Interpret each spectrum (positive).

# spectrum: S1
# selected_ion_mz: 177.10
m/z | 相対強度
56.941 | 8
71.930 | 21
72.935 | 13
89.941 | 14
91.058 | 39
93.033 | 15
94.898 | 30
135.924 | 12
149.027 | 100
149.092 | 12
Likely inorganic or metal-containing ion. RT 374 s.

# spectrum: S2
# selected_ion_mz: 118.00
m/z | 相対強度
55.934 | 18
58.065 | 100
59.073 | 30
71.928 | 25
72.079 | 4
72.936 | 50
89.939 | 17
Likely inorganic or metal-containing ion. RT 375 s.

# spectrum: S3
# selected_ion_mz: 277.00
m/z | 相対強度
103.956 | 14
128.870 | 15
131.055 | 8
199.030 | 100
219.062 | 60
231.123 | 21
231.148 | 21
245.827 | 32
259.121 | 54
Likely inorganic or metal-containing ion. This scan alone may not settle the call. RT 375 s.

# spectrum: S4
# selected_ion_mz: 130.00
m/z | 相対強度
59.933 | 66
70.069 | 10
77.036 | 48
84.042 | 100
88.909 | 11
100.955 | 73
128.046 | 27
Likely inorganic or metal-containing ion. This scan alone may not settle the call. RT 375 s.

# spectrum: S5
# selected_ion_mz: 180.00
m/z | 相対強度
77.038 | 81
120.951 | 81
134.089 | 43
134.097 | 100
Likely inorganic or metal-containing ion. This scan alone may not settle the call. RT 375 s.

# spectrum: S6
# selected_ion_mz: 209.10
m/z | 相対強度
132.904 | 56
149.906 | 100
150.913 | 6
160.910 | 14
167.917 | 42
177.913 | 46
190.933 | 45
Likely inorganic or metal-containing ion. The spectrum may be mixed. RT 375 s.

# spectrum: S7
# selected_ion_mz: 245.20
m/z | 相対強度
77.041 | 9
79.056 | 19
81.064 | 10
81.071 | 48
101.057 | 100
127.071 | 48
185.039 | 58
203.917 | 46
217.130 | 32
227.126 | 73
Likely inorganic or metal-containing ion. This scan alone may not settle the call. RT 375 s.

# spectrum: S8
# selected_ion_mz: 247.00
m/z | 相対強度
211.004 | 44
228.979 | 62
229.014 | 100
Likely inorganic or metal-containing ion. This scan alone may not settle the call. RT 375 s.

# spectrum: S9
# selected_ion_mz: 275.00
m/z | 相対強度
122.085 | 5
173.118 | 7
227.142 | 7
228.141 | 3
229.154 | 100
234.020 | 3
Likely inorganic or metal-containing ion. This scan alone may not settle the call. The spectrum may be mixed. RT 375 s.

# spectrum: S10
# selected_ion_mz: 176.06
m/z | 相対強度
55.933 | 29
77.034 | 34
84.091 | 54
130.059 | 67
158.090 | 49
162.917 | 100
Likely inorganic or metal-containing ion. This scan alone may not settle the call. RT 376 s.

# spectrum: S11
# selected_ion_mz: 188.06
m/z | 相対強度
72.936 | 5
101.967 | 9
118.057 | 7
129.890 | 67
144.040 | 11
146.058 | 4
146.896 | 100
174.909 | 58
Likely inorganic or metal-containing ion. RT 376 s.

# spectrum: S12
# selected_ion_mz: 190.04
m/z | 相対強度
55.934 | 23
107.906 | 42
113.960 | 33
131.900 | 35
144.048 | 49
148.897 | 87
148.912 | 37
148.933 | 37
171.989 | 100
Likely inorganic or metal-containing ion. This scan alone may not settle the call. RT 376 s.

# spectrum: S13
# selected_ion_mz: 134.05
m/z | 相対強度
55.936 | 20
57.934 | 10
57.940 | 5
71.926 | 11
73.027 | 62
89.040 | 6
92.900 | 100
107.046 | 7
Likely inorganic or metal-containing ion. This scan alone may not settle the call. The spectrum may be mixed. RT 376 s.

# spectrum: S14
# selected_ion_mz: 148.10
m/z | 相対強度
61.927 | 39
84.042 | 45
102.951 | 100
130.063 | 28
Likely inorganic or metal-containing ion. This scan alone may not settle the call. RT 376 s.

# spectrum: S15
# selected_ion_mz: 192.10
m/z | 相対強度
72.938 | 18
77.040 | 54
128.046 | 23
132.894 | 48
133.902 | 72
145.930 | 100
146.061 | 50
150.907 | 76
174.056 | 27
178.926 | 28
Likely inorganic or metal-containing ion. This scan alone may not settle the call. RT 376 s.

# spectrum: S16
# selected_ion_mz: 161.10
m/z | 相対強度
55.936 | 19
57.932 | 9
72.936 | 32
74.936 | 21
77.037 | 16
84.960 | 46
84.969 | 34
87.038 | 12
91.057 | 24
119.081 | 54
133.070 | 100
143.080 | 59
Likely inorganic or metal-containing ion. This scan alone may not settle the call. RT 377 s.

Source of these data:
Organism or sample type: Mus musculus
Instrument: ABI Sciex 5600 TripleTOF
Study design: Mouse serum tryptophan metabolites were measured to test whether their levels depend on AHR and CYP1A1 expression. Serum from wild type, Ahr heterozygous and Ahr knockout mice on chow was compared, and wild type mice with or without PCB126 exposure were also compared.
Genotype: Ahr knockout (Ahr-/-)
Treatment: none (chow diet)
Material: serum
This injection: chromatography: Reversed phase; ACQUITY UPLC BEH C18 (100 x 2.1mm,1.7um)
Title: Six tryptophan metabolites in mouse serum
